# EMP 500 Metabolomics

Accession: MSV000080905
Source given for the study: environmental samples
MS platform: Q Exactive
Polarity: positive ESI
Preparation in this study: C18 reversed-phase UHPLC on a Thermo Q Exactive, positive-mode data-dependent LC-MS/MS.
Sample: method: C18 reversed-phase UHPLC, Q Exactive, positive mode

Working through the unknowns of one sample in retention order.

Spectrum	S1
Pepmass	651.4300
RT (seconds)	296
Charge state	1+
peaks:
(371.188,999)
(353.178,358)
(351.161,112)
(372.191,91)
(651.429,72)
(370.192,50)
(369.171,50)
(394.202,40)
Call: Best ion formula, uncertain: C31H64NaO12+. This ion alone may not settle the call.

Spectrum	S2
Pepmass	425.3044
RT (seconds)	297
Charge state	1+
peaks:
(121.065,999) [C8H9O+]
(147.080,245) [C10H11O+]
(95.086,188) [C7H11+]
(109.101,187) [C8H13+]
(135.117,145) [C10H15+]
(81.070,133) [C6H9+]
(173.096,130) [C12H13O+]
(121.101,123) [C9H13+]
(89.060,117)
(107.086,114) [C8H11+]
Call: [M+H]+ of C28H40O3; a weak lead is CC1CC(C(C)C2CCC3C4CCC5=CC(=O)C=CC5(C)C4CCC23C)OC(=O)C1C or something close to it. Class: Steroids and steroid derivatives.
Possible structures for C28H40O3 [M+H]+ (probability): CC1CC(C(C)C2CCC3C4CCC5=CC(=O)C=CC5(C)C4CCC23C)OC(=O)C1C, p=32% | CC(C=CC(C)C1CCC2C3CCC4=CC(=O)C=CC4(C)C3CCC12C)C(C)C(=O)O, p=7% | Norselic acid C, C=C(CCC(C)C1CCC2C3CCC4=CC(=O)C=CC4(C)C3CCC12C(=O)O)C(C)C, p=4% | something else, p=57%

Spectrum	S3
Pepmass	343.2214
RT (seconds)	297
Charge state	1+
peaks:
(343.222,999) [precursor]
(89.060,163)
(300.280,160)
(133.086,106)
(87.044,68) [C4H7O2+]
(95.085,64) [C7H11+]
(83.085,63) [C6H11+]
(97.101,59) [C7H13+]
(69.070,59) [C5H9+]
(60.045,49)
Call: Best ion formula, uncertain: C20H32NaO3+. This scan alone may not settle the call.

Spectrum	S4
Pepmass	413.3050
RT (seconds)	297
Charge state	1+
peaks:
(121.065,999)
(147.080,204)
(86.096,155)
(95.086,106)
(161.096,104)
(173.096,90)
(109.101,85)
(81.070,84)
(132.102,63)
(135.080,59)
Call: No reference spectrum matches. No formula scored well. Small ions: 109.101 C8H13+, 95.086 C7H11+, 86.096 C5H12N+, 81.070 C6H9+. Possible markers: 86.096 (leucine or isoleucine immonium).

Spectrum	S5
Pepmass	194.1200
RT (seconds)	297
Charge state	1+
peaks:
(194.117,999) [precursor]
(135.044,499) [C8H7O2+ (loss of C3H9N)]
(89.060,195)
(58.066,159) [C3H8N+]
(133.086,53)
(87.044,26) [C4H7O2+]
(107.049,23) [C7H7O+ (loss of C4H9NO)]
Call: Likely formula C11H15NO2 ([M+H]+, ion C11H16NO2+).
Possible structures for C11H15NO2 [M+H]+ (probability): Butyl 4-aminobenzoate, CCCCOC(=O)c1ccc(N)cc1, p=20% | pentyl pyridine-4-carboxylate, CCCCCOC(=O)c1ccncc1, p=4% | something else, p=76%

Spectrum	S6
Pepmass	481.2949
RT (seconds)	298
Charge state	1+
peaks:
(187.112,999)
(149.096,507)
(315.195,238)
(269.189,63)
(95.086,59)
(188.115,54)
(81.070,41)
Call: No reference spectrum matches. Ranked ion formulas (unconfirmed): C30H41O5+ (score 0.48, explains 87%). Small ions: 95.086 C7H11+.

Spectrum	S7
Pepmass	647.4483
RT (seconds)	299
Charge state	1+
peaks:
(647.449,999) [precursor]
(351.213,258) [C18H32NaO5+]
(335.218,225) [C18H32NaO4+]
(315.195,173) [C20H27O3+]
(187.112,151) [C13H15O+]
(251.126,88)
(629.439,82) [C36H62NaO7+ (loss of H2O)]
(333.206,76) [C20H29O4+]
(95.086,68) [C7H11+]
(353.230,66)
Call: Best ion formula, uncertain: C36H64NaO8+. This scan alone may not settle the call.

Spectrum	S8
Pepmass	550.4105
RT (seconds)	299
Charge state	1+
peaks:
(237.185,999) [C15H25O2+]
(223.169,659) [C14H23O2+]
(133.101,461) [C10H13+]
(151.112,400) [C10H15O+]
(137.133,295) [C10H17+]
(219.174,271) [C15H23O+]
(95.085,231) [C7H11+]
(177.164,197) [C13H21+]
(241.180,191) [C14H25O3+]
(113.096,185) [C7H13O+]
Call: Best ion formula, uncertain: C32H56NO6+.

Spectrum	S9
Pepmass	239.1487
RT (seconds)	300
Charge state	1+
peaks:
(89.060,999) [C4H9O2+]
(133.086,352) [C6H13O3+]
(73.029,206) [C3H5O2+]
(195.123,117) [C8H19O5+ (loss of C2H4O)]
(113.964,86)
(239.150,65) [precursor]
(87.044,54) [C4H7O2+]
(177.112,50) [C8H17O4+ (loss of C2H6O2)]
(95.086,45) [C7H11+]
(83.086,41) [C6H11+]
Call: [M+H]+ of C10H22O6; probably pentaethylene glycol, OCCOCCOCCOCCOCCO or a near isomer. Class: Organooxygen compounds.
Possible structures for C10H22O6 [M+H]+ (probability): pentaethylene glycol, OCCOCCOCCOCCOCCO, p=43% | something else, p=57%

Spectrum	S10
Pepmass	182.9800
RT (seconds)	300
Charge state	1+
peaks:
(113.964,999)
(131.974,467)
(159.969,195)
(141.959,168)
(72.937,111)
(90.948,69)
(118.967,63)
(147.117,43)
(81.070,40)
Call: Reads as inorganic or metal-containing ion.

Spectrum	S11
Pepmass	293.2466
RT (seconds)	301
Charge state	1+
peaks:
(95.085,999) [C7H11+]
(81.070,979) [C6H9+]
(67.055,686) [C5H7+]
(109.101,452) [C8H13+]
(151.112,301) [C10H15O+]
(123.117,262) [C9H15+]
(293.247,160) [precursor]
(107.085,148) [C8H11+]
(137.132,137) [C10H17+]
(95.049,131) [C6H7O+]
Call: Tentatively the lipid FA 18:3 methyl ester (C19H32O2, [M+H]+).

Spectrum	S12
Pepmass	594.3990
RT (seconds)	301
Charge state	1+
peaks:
(237.185,999) [C15H25O2+]
(133.101,357) [C10H13+]
(81.070,300) [C6H9+]
(95.085,268) [C7H11+]
(219.175,249) [C15H23O+]
(337.274,240) [C21H37O3+]
(107.086,232) [C8H11+]
(109.101,221) [C8H13+]
(135.117,219) [C10H15+]
(151.112,213) [C10H15O+]
Call: Best ion formula, uncertain: C33H56NO8+.
Possible structures for C33H52O8 [M+NH4]+ (probability): calcidiol 3-O-(beta-glucuronide), C=C1CCC(OC2OC(C(=O)O)C(O)C(O)C2O)CC1=CC=C1CCCC2(C)C1CCC2C(C)CCCC(C)(C)O, p=10% | calcidiol 25-O-(beta-glucuronide), C=C1CCC(O)CC1=CC=C1CCCC2(C)C1CCC2C(C)CCCC(C)(C)OC1OC(C(=O)O)C(O)C(O)C1O, p=6% | something else, p=84%

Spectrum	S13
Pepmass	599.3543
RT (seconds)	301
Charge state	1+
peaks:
(377.266,999)
(599.359,370) [precursor]
(95.086,248) [C7H11+]
(81.070,217) [C6H9+]
(133.101,117) [C10H13+]
(359.258,112) [C23H35O3+]
(83.086,103) [C6H11+]
(109.101,100) [C8H13+]
(69.070,89) [C5H9+]
(59.061,87)
Call: Best ion formula, uncertain: C33H52NaO8+. This ion alone may not settle the call.

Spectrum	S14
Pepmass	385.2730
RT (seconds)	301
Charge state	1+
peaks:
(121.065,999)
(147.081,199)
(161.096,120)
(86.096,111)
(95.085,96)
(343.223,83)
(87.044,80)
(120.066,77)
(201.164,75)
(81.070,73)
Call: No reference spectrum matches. No formula scored well. Small ions: 120.066 C4H10NO3+, 95.085 C7H11+, 87.044 C4H7O2+, 86.096 C5H12N+, 81.070 C6H9+.

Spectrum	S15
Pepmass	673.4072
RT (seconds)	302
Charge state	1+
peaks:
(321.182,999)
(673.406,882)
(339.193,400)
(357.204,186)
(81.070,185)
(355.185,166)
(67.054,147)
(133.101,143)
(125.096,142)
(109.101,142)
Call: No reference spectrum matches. No formula scored well. Small ions: 133.101 C10H13+, 109.101 C8H13+, 81.070 C6H9+, 67.054 C5H7+.

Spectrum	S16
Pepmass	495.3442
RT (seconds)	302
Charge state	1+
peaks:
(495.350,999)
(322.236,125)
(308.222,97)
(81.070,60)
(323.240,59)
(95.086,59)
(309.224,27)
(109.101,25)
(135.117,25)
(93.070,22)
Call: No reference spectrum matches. No formula scored well. Small ions: 135.117 C10H15+, 109.101 C8H13+, 95.086 C7H11+, 93.070 C7H9+, 81.070 C6H9+.

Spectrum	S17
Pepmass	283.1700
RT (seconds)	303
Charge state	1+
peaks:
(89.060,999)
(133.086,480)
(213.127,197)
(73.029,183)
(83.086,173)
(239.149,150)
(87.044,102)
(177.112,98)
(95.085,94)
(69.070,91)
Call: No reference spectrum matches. No formula scored well. Small ions: 95.085 C7H11+, 89.060 C4H9O2+, 87.044 C4H7O2+, 83.086 C6H11+, 73.029 C3H5O2+, 69.070 C5H9+. Possible markers: 89.060 (polyethylene glycol unit).

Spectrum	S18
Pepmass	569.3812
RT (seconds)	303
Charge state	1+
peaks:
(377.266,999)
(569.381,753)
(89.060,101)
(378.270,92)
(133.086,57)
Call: Best ion formula, uncertain: C33H54NaO6+. This ion alone may not settle the call.

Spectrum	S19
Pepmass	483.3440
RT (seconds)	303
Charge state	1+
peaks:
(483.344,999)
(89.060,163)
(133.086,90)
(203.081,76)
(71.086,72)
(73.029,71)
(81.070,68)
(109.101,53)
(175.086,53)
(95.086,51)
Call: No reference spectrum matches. No formula scored well. Small ions: 109.101 C8H13+, 95.086 C7H11+, 89.060 C4H9O2+, 81.070 C6H9+, 73.029 C3H5O2+, 71.086 C5H11+. Possible markers: 89.060 (polyethylene glycol unit).

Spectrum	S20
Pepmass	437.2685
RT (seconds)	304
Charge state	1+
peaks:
(135.080,999) [C9H11O+]
(187.112,597) [C13H15O+]
(261.185,423) [C17H25O2+]
(175.111,285) [C12H15O+]
(149.096,268) [C10H13O+]
(89.060,254)
(147.081,244) [C10H11O+]
(215.179,219) [C16H23+]
(95.085,207) [C7H11+]
(121.101,195) [C9H13+]
Call: Best ion formula, uncertain: C28H37O4+.
Possible structures for C28H36O4 [M+H]+ (probability): Azadirone, CC(=O)OC1CC2C(C)(C)C(=O)C=CC2(C)C2CCC3(C)C(=CCC3c3ccoc3)C12C, p=28% | something else, p=72%

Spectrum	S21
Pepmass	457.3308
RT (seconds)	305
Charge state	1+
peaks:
(439.318,999)
(81.070,775) [C6H9+]
(95.086,713) [C7H11+]
(457.332,699) [precursor]
(270.241,677)
(109.101,640) [C8H13+]
(133.101,581) [C10H13+]
(118.122,563)
(107.086,546) [C8H11+]
(121.102,529) [C9H13+]
Call: Ion formula C29H45O4+; adduct and structure open.

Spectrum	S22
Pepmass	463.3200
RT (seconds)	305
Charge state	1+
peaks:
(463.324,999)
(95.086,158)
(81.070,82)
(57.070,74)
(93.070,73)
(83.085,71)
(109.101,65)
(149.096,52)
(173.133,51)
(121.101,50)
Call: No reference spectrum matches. Ranked ion formulas (unconfirmed): C31H43O3+ (score 0.74, explains 92%). Assuming C31H43O3+: fragment formulas: 173.133 C13H17+, 149.096 C10H13O+, 121.101 C9H13+, 109.101 C8H13+, 95.086 C7H11+, 93.070 C7H9+, 83.085 C6H11+, 81.070 C6H9+, 57.070 C4H9+.

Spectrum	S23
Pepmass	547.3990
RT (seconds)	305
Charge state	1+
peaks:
(237.185,999) [C15H25O2+]
(137.132,964) [C10H17+]
(281.247,882) [C18H33O2+]
(177.164,567) [C13H21+]
(133.101,526) [C10H13+]
(195.174,441) [C13H23O+]
(155.143,383) [C10H19O+]
(219.175,381) [C15H23O+]
(151.112,365) [C10H15O+]
(95.086,353) [C7H11+]
Call: Best ion formula, uncertain: C33H55O6+. This ion alone may not settle the call.

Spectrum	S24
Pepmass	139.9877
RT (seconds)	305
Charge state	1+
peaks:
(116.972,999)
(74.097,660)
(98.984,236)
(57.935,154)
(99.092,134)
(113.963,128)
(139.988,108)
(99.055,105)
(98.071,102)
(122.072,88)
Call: Likely nickel adduct ion: NiC4H6N2+.

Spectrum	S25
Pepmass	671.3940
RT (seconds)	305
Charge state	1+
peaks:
(357.204,999) [C20H30NaO4+]
(339.193,715) [C20H28NaO3+]
(671.390,663) [precursor]
(337.177,233) [C20H26NaO3+]
(237.184,139) [C15H25O2+]
(133.101,138) [C10H13+]
(321.182,124) [C20H26NaO2+]
(109.101,116) [C8H13+]
(358.205,115)
(95.085,102) [C7H11+]
Call: Likely formula C40H56O7 ([M+Na]+, ion C40H56NaO7+).

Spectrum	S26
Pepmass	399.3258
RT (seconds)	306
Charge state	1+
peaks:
(121.065,999) [C8H9O+]
(95.086,230) [C7H11+]
(109.101,188) [C8H13+]
(135.117,182) [C10H15+]
(81.070,161) [C6H9+]
(147.080,158) [C10H11O+]
(247.242,136) [C18H31+]
(381.316,124) [C27H41O+ (loss of H2O)]
(73.029,100) [C3H5O2+]
(135.080,98) [C9H11O+]
Call: [M+H]+ of C27H42O2; a weak lead is CC(C)CCCC(C)(O)C1CCC2C3CCC4=CC(=O)C=CC4(C)C3CCC21C or something close to it. Class: Steroids and steroid derivatives.
Possible structures for C27H42O2 [M+H]+ (probability): CC(C)CCCC(C)(O)C1CCC2C3CCC4=CC(=O)C=CC4(C)C3CCC21C, p=18% | 25-hydroxycholest-1,4-dien-3-one, CC(CCCC(C)(C)O)C1CCC2C3CCC4=CC(=O)C=CC4(C)C3CCC12C, p=6% | something else, p=76%

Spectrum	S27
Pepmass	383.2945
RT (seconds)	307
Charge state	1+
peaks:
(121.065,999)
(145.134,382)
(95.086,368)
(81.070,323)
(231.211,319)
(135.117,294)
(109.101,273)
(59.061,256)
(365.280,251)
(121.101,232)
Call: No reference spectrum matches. No formula scored well. Small ions: 135.117 C10H15+, 121.101 C9H13+, 109.101 C8H13+, 95.086 C7H11+, 81.070 C6H9+, 59.061 C2H7N2+.

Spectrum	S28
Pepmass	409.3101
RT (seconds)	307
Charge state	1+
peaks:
(147.080,999) [C10H11O+]
(121.065,870) [C8H9O+]
(409.308,831) [precursor]
(95.086,807) [C7H11+]
(173.096,768) [C12H13O+]
(69.070,623) [C5H9+]
(81.070,426) [C6H9+]
(135.117,393) [C10H15+]
(109.101,388) [C8H13+]
(123.117,374) [C9H15+]
Call: Best ion formula, uncertain: C28H41O2+.

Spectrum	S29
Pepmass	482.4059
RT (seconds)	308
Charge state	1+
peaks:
(89.060,999)
(133.086,553)
(283.176,471) [C12H27O7+]
(81.070,194) [C6H9+]
(95.086,153) [C7H11+]
(57.070,138) [C4H9+]
(177.113,135)
(71.086,130) [C5H11+]
(109.101,67) [C8H13+]
(135.117,64) [C10H15+]
Call: Likely formula C25H52O7 ([M+NH4]+, ion C25H56NO7+).
Possible structures for C25H52O7 [M+NH4]+ (probability): CCCCCCCCCCCCCOCCOCCOCCOCCOCCOCCO, p=13% | CCCCCCCCCCCC(C)OCCOCCOCCOCCOCCOCCO (in silico), p=7% | something else, p=80%

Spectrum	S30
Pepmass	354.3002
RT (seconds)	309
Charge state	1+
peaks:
(277.216,999) [C18H29O2+ (loss of C3H11NO)]
(72.081,928) [C4H10N+]
(179.143,917) [C12H19O+]
(89.060,782)
(90.055,770) [C3H8NO2+]
(73.029,710) [C3H5O2+]
(118.086,584) [C5H12NO2+]
(133.086,447)
(81.070,424) [C6H9+]
(95.086,403) [C7H11+]
Call: Probably FA 15:1 amide of leucine, C21H39NO3, as [M+H]+.
